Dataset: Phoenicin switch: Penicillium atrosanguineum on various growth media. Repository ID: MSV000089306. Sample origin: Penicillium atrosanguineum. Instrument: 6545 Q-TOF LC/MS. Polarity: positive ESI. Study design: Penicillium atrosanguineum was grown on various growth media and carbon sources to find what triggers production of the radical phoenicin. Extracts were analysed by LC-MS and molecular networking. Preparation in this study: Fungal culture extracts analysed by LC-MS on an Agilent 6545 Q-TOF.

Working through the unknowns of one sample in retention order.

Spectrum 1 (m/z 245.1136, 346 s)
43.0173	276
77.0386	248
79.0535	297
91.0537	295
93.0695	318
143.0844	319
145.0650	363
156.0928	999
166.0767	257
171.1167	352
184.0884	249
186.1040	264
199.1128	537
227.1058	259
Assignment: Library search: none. Formula: undetermined. Small ions: 93.0695 C7H9+, 91.0537 C7H7+, 79.0535 C6H7+, 77.0386 C6H5+, 43.0173 C2H3O+. Often a marker: 91.0537 (benzyl or tropylium); isomers are possible.

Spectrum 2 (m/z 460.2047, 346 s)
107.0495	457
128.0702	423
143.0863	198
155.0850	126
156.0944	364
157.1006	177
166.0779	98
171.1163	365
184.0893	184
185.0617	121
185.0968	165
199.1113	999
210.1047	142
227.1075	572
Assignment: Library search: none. Formula: undetermined. Small ions: 171.1163 C13H15+, 155.0850 C12H11+, 143.0863 C11H11+, 107.0495 C7H7O+.

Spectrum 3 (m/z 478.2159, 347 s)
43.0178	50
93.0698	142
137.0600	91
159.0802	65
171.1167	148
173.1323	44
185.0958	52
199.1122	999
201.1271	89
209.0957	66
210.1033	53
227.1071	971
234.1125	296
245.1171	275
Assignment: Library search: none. Formula: undetermined. Small ions: 171.1167 C13H15+, 93.0698 C7H9+, 43.0178 C2H3O+.

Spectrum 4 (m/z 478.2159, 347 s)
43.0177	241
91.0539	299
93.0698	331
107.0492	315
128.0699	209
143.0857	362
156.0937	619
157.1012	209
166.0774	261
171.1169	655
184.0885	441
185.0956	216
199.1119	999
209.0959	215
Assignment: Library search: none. Formula: undetermined. Small ions: 171.1169 C13H15+, 157.1012 C12H13+, 143.0857 C11H11+, 93.0698 C7H9+, 91.0539 C7H7+, 43.0177 C2H3O+. Often a marker: 91.0539 (benzyl or tropylium); isomers are possible.

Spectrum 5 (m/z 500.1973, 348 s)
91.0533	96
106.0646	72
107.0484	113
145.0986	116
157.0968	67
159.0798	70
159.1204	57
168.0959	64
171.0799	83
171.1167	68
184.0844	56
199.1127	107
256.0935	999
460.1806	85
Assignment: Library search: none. Formula: undetermined. Small ions: 171.1167 C13H15+, 106.0646 C7H8N+.

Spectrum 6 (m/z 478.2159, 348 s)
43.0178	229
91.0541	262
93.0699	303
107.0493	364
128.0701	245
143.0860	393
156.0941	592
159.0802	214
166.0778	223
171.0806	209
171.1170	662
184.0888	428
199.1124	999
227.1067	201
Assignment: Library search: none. Formula: undetermined. Small ions: 171.1170 C13H15+, 143.0860 C11H11+, 93.0699 C7H9+, 91.0541 C7H7+, 43.0178 C2H3O+. Often a marker: 91.0541 (benzyl or tropylium); isomers are possible.

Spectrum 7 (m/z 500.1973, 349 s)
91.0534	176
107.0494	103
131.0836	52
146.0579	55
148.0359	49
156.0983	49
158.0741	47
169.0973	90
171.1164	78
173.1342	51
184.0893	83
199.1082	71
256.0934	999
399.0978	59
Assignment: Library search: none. Formula: undetermined. Small ions: 171.1164 C13H15+, 107.0494 C7H7O+, 91.0534 C7H7+. Often a marker: 91.0534 (benzyl or tropylium); isomers are possible.

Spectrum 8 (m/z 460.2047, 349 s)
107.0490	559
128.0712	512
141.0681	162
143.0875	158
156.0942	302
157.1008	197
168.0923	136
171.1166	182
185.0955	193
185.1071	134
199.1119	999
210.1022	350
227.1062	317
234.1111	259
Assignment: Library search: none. Formula: undetermined. Small ions: 171.1166 C13H15+, 157.1008 C12H13+, 128.0712 C6H10NO2+.

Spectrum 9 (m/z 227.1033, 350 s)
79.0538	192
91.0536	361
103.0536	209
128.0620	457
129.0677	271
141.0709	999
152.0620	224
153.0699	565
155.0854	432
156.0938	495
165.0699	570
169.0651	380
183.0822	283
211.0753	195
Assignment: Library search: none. Formula: undetermined. Small ions: 155.0854 C12H11+, 103.0536 C8H7+, 91.0536 C7H7+, 79.0538 C6H7+. Often a marker: 91.0536 (benzyl or tropylium); isomers are possible.

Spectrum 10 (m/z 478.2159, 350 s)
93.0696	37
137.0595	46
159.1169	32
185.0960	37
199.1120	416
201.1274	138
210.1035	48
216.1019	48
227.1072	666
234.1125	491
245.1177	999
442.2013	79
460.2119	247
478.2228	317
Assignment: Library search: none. Formula candidates: C23H32N3O8+, score 0.14.

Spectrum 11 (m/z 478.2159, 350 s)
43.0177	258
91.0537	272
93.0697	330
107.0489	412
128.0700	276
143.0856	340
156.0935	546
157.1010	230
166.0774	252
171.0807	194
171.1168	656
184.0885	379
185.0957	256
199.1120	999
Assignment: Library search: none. Formula: undetermined. Small ions: 171.1168 C13H15+, 157.1010 C12H13+, 143.0856 C11H11+, 93.0697 C7H9+, 91.0537 C7H7+, 43.0177 C2H3O+. Often a marker: 91.0537 (benzyl or tropylium); isomers are possible.

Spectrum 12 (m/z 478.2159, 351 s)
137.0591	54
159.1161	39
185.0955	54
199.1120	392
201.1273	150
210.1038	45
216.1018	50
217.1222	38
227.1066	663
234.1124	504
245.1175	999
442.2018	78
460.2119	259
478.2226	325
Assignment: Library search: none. Formula candidates: C23H32N3O8+, score 0.10.

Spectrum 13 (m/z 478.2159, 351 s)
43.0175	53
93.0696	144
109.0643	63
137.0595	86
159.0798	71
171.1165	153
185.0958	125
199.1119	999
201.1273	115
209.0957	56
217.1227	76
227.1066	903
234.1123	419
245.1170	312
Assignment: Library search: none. Formula: undetermined. Small ions: 171.1165 C13H15+, 93.0696 C7H9+, 43.0175 C2H3O+.

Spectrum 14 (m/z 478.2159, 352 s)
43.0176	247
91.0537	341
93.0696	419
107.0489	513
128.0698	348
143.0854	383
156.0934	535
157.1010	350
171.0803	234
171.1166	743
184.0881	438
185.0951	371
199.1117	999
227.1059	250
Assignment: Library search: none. Formula: undetermined. Small ions: 171.1166 C13H15+, 157.1010 C12H13+, 143.0854 C11H11+, 93.0696 C7H9+, 91.0537 C7H7+, 43.0176 C2H3O+. Often a marker: 91.0537 (benzyl or tropylium); isomers are possible.

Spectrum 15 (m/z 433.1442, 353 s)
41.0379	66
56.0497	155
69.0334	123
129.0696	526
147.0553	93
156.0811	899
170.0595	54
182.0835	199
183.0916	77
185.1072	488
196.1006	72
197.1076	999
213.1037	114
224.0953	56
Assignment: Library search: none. Formula candidates: C23H27Cl2N2O2+, score 0.10; C21H26ClN4O2S+, score 0.09. Small ions: 156.0811 C11H10N+, 129.0696 C10H9+, 56.0497 C3H6N+, 41.0379 C3H5+.

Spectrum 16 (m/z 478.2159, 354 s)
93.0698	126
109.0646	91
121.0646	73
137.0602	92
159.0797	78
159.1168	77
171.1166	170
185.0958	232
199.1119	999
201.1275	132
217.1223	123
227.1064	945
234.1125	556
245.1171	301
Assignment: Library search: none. Formula: undetermined. Small ions: 171.1166 C13H15+, 159.1168 C12H15+, 93.0698 C7H9+.

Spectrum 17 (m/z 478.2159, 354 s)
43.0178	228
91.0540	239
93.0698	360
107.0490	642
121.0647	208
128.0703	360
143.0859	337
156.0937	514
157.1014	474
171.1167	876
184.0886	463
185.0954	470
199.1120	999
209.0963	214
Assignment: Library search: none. Formula: undetermined. Small ions: 171.1167 C13H15+, 157.1014 C12H13+, 143.0859 C11H11+, 93.0698 C7H9+, 91.0540 C7H7+, 43.0178 C2H3O+. Often a marker: 91.0540 (benzyl or tropylium); isomers are possible.

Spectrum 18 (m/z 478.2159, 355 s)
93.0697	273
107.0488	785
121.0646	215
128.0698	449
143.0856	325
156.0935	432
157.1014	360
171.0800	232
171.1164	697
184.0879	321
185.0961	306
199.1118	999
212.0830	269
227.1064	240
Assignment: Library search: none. Formula: undetermined. Small ions: 171.1164 C13H15+, 157.1014 C12H13+, 143.0856 C11H11+, 93.0697 C7H9+.

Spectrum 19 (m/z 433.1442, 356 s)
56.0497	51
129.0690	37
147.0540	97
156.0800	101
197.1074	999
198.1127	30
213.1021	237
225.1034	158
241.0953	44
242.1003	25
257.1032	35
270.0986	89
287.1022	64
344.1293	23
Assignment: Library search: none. Formula: undetermined. Small ions: 156.0800 C11H10N+, 56.0497 C3H6N+.

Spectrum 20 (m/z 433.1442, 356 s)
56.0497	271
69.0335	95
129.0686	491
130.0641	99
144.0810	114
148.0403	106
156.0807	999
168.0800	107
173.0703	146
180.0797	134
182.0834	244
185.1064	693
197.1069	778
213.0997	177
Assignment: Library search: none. Formula candidates: C17H25N2O11+, score 0.30. Small ions: 156.0807 C11H10N+, 144.0810 C10H10N+, 56.0497 C3H6N+.

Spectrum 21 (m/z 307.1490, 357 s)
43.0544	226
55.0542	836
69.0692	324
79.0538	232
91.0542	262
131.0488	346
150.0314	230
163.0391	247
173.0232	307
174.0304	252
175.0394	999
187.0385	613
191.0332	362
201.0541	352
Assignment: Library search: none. Formula: undetermined. Small ions: 91.0542 C7H7+, 79.0538 C6H7+, 69.0692 C5H9+, 55.0542 C4H7+, 43.0544 C3H7+. Often a marker: 91.0542 (benzyl or tropylium); isomers are possible.

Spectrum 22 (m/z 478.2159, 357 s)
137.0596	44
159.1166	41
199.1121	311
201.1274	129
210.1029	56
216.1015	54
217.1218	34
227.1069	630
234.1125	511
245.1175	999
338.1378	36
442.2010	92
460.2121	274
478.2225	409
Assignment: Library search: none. Formula candidates: C23H32N3O8+, score 0.12.

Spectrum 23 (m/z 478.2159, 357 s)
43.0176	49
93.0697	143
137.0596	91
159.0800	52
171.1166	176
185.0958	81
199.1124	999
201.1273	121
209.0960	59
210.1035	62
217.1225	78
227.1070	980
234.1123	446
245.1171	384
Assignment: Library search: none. Formula: undetermined. Small ions: 171.1166 C13H15+, 93.0697 C7H9+.

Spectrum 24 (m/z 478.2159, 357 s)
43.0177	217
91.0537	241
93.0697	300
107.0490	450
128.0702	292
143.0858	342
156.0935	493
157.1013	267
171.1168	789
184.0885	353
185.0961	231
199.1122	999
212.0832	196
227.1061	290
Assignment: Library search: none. Formula: undetermined. Small ions: 171.1168 C13H15+, 157.1013 C12H13+, 143.0858 C11H11+, 93.0697 C7H9+, 91.0537 C7H7+, 43.0177 C2H3O+. Often a marker: 91.0537 (benzyl or tropylium); isomers are possible.

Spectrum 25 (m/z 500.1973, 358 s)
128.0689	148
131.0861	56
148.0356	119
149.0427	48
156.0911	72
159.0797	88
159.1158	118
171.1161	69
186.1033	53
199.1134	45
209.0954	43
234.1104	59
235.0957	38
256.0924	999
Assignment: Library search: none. Formula: undetermined. Small ions: 171.1161 C13H15+, 131.0861 C10H11+.

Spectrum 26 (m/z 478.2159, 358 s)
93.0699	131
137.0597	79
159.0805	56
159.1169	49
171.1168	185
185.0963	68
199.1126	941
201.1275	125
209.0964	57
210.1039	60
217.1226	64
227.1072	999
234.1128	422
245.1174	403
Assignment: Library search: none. Formula: undetermined. Small ions: 171.1168 C13H15+, 93.0699 C7H9+.

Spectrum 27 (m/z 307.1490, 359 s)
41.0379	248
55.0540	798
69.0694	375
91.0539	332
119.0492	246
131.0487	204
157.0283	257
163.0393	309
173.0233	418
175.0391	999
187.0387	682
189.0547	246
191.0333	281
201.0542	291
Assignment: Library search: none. Formula: undetermined. Small ions: 91.0539 C7H7+, 69.0694 C5H9+, 55.0540 C4H7+, 41.0379 C3H5+. Often a marker: 91.0539 (benzyl or tropylium); isomers are possible.

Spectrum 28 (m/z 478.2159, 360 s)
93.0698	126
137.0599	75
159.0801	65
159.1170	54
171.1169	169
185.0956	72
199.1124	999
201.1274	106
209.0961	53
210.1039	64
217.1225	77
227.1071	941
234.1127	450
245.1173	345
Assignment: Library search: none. Formula: undetermined. Small ions: 171.1169 C13H15+, 159.1170 C12H15+, 93.0698 C7H9+.

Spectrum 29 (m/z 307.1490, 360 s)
41.0378	220	C3H5+
43.0541	208	C3H7+
55.0540	706	C4H7+
69.0694	270	C5H9+
91.0539	263	C7H7+
119.0492	212	C8H7O+
157.0282	205
163.0390	241	C9H7O3+
173.0232	333
175.0390	999
187.0385	668
189.0547	206
191.0334	229
201.0545	386
Assignment: Best ion formula, uncertain: C15H24NaO5+. This spectrum alone may not be enough to confirm it.
